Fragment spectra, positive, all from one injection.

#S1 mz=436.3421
[57.0702]=12 (C4H9+)
[71.0855]=16 (C5H11+)
[121.0288]=1
[149.0234]=100 (C8H5O3+)
[167.0338]=11 (C8H7O4+)
[246.0881]=1
Assignment: Likely formula C26H42O4 ([M+NH4]+, ion C26H46NO4+). Class: Benzene and substituted derivatives. It comes off at 424 s.
Chance of each structure for C26H42O4 [M+NH4]+: Dinonyl phthalate, CCCCCCCCCOC(=O)c1ccccc1C(=O)OCCCCCCCCC 11%; Octyl decyl phthalate, CCCCCCCCCCOC(=O)c1ccccc1C(=O)OCCCCCCCC 5%; 1-O-heptyl 2-O-undecyl benzene-1,2-dicarboxylate, CCCCCCCCCCCOC(=O)c1ccccc1C(=O)OCCCCCCC 4%; bis(2-ethylheptyl) benzene-1,2-dicarboxylate, CCCCCC(CC)COC(=O)c1ccccc1C(=O)OCC(CC)CCCCC 3%; other 77%

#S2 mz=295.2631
[55.0546]=68 (C4H7+)
[67.0544]=65 (C5H7+)
[69.0700]=100 (C5H9+)
[81.0699]=97 (C6H9+)
[83.0855]=75 (C6H11+)
[95.0855]=88 (C7H11+)
[97.1012]=58 (C7H13+)
[109.1012]=51 (C8H13+)
[245.2263]=84 (C18H29+ loss of CH6O2)
[263.2370]=92 (C18H31O+ loss of CH4O)
Assignment: A weak lead: FA 18:1;O methyl ester, C19H36O3, [M+H-H2O]+. It comes off at 424 s.

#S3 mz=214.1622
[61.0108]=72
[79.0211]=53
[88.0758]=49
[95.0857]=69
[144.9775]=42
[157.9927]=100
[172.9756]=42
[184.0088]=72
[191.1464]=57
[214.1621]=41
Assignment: Ion formula probably C12H24NS+. The call may need more than this one scan. Some main peaks are unassigned, so the spectrum may be mixed. It comes off at 425 s.

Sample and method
Organism: Mus musculus
Mass spectrometer: Q Exactive
Preparation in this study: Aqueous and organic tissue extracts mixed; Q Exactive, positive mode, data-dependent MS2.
Extract: aqueous and organic extracts mixed
Method: Q Exactive, positive mode, ddMS2
Material: oesophagus tissue
Data set: Mice GIMap Oesophagus Positive
